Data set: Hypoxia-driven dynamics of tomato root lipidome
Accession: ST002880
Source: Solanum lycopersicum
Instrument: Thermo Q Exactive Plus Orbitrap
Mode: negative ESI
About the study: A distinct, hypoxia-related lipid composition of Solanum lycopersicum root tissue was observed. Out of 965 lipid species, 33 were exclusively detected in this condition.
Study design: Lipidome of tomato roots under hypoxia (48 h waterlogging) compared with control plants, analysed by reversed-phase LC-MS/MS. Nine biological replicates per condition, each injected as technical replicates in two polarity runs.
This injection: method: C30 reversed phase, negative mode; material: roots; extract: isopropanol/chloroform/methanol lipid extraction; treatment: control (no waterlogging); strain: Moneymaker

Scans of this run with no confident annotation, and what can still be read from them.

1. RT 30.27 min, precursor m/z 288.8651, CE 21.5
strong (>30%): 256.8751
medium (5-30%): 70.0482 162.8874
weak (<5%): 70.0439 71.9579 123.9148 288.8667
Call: Likely inorganic or metal-containing ion. A better scan would help confirm this. Estimated probability 0.78.

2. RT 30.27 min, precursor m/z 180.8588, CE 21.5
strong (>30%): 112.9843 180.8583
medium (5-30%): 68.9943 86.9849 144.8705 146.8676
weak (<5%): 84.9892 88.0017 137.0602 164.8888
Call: Likely inorganic or metal-containing ion. Estimated probability 0.80. The spectrum may be mixed.

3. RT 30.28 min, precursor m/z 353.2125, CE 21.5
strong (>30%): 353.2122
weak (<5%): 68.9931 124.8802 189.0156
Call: Best ion formula, uncertain: C23H29O3-. A better scan would help confirm this.
